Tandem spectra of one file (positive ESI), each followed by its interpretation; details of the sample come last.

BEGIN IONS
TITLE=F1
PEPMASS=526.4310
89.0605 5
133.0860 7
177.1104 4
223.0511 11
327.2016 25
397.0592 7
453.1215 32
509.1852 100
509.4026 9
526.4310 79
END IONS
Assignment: C27H60NO8+; most likely C27H56O8 as [M+NH4]+. No structure assigned. Some main peaks are unassigned, so the spectrum may be mixed. It comes off at 2.1 min.

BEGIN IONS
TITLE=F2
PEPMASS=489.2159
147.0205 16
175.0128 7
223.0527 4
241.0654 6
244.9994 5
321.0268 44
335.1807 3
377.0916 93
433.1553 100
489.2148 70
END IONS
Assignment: Ion formula probably C23H39O7P2+. This ion alone may not settle the call. Confidence 0.73. It comes off at 2.1 min.
Fragment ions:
- 147.0205 C5H8O3P+
- 377.0916 C15H23O7P2+
- 433.1553 C19H31O7P2+ (C4H8 lost)
- 489.2148 C23H39O7P2+ (precursor)

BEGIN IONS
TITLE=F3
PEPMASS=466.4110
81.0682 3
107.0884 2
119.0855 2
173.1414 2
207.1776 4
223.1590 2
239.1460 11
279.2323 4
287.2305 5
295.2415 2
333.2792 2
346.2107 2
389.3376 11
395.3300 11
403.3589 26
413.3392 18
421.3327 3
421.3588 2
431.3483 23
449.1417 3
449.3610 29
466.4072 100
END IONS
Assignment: Fragments with one fitting formula: 119.0855 C9H11+. It comes off at 2.1 min.

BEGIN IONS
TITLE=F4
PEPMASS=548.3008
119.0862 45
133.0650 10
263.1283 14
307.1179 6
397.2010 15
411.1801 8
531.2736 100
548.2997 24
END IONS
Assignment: C33H42NO6+; most likely C33H38O6 as [M+NH4]+. No structure assigned. Confidence 0.90. It comes off at 2.1 min.
Fragment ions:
- 119.0862 C9H11+
- 133.0650 C9H9O+
- 263.1283 C15H19O4+
- 307.1179 C16H19O6+
- 397.2010 C24H29O5+
- 411.1801 C24H27O6+
- 531.2736 C33H39O6+ (NH3 lost)
- 548.2997 C33H42NO6+ (precursor)

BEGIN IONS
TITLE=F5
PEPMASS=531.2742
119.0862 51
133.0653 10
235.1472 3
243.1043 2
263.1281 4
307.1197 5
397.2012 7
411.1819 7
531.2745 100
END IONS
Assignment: Ion formula probably C33H39O6+. This ion alone may not settle the call. Confidence 0.85. It comes off at 2.1 min.
Fragment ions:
- 119.0862 C9H11+
- 133.0653 C9H9O+
- 235.1472 C18H19+
- 263.1281 C15H19O4+
- 307.1197 C16H19O6+
- 397.2012 C24H29O5+
- 411.1819 C24H27O6+
- 531.2745 C33H39O6+ (precursor)

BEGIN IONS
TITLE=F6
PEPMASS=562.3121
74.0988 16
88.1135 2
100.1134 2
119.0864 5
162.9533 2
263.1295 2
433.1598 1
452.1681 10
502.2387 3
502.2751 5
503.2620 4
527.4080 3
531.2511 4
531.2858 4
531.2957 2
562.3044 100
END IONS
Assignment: Fragments with one fitting formula: 119.0864 C9H11+, 100.1134 C6H14N+. It comes off at 2.1 min.

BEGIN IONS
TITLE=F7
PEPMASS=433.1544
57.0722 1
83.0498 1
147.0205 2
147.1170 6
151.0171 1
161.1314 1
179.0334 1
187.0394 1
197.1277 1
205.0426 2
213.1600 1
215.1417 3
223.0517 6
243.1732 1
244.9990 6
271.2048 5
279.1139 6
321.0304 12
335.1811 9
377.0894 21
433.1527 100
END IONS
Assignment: Ion formula probably C24H27NaO4P+. This ion alone may not settle the call. Confidence 0.71. It comes off at 2.1 min.
Fragment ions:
- 83.0498 C5H7O+
- 147.1170 C11H15+
- 215.1417 C13H20NaO+
- 321.0304 C16H11NaO4P+
- 377.0894 C20H19NaO4P+ (C4H8 lost)
- 433.1527 C24H27NaO4P+ (precursor)

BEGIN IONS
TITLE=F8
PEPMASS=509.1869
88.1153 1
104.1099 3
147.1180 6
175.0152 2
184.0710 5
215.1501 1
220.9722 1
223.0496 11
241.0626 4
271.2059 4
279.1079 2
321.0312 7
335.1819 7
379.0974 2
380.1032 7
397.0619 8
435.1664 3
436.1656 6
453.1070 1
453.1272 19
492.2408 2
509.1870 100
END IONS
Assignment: Neutral losses: C4H8 to 453.1272. Fragments with one fitting formula: 147.1180 C11H15+. It comes off at 2.1 min.

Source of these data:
Species: Homo sapiens
Sample metadata: method: reversed-phase LC-MS, positive mode, QTOF; material: plasma; clinical group: scleroderma, high risk, borderline pulmonary pressures; treatment: rest
Title: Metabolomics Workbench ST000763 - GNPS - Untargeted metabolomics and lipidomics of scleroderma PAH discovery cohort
